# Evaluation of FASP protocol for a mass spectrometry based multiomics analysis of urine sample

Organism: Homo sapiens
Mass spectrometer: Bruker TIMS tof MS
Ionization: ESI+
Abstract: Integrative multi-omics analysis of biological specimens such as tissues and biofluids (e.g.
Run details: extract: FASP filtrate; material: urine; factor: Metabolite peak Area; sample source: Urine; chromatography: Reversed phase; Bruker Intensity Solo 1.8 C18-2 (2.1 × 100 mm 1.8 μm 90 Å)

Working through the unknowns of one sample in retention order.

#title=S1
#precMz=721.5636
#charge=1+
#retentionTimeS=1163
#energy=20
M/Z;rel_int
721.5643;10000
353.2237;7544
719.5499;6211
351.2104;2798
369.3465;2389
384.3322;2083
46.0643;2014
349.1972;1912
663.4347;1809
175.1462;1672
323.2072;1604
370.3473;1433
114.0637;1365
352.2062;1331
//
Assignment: Low-mass fragments fit 46.0643 C2H8N+.

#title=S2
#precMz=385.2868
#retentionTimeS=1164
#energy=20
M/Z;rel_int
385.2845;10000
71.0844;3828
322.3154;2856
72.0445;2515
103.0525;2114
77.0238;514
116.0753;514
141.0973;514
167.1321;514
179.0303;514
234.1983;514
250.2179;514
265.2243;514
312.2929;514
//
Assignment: Low-mass fragments fit 72.0445 C3H6NO+, 71.0844 C5H11+.

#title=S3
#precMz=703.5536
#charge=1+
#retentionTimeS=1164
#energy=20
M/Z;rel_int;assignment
703.5540;10000;C45H76NaO4+ precursor
335.2149;8955;C18H32NaO4+
333.1986;3110;C18H30NaO4+
701.5367;3093;
336.2177;1061;
334.2036;406;
184.0725;384;
337.2183;367;
365.1864;327;
106.0692;299;
225.0975;299;
201.1661;293;
149.1315;282;
166.0628;248;
//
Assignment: Likely formula C45H76O4 ([M+Na]+, ion C45H76NaO4+). This scan alone may not settle the call. (p = 0.70)

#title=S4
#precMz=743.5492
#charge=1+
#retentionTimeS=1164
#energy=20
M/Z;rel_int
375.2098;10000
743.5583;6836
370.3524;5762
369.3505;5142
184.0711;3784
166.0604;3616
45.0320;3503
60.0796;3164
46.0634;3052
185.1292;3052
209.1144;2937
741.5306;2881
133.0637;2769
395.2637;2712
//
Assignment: Low-mass fragments fit 60.0796 C3H10N+, 46.0634 C2H8N+, 45.0320 C2H5O+.

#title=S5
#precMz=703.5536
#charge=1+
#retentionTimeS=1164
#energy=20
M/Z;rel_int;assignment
335.2141;10000;C18H32NaO4+
703.5530;9814;C45H76NaO4+ precursor
701.5360;3850;
336.2178;2125;
333.1976;1404;
334.2052;667;
369.3488;606;
109.0968;336;
317.2068;336;
563.4529;303;
120.0497;297;
248.1315;259;
337.2214;253;
149.1282;242;
//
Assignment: A weak lead: CE 18:2;O2, C45H76O4, [M+Na]+. (p = 0.50)

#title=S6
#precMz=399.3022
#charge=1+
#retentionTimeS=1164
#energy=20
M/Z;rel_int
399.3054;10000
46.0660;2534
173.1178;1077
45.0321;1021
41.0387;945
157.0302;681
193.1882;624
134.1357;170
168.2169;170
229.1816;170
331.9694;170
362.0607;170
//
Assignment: Low-mass fragments fit 46.0660 C2H8N+, 45.0321 C2H5O+, 41.0387 C3H5+.

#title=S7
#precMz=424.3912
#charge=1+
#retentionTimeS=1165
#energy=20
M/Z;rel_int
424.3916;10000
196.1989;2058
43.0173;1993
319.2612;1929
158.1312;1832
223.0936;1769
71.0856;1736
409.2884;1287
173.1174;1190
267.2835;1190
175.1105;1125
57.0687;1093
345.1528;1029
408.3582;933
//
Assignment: Low-mass fragments fit 71.0856 C5H11+, 57.0687 C4H9+, 43.0173 C2H3O+.

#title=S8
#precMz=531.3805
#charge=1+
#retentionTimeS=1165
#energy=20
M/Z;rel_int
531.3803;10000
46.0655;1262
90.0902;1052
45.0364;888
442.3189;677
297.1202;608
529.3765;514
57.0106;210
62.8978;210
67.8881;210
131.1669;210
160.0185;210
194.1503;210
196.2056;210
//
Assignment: Low-mass fragments fit 90.0902 C4H12NO+, 46.0655 C2H8N+.
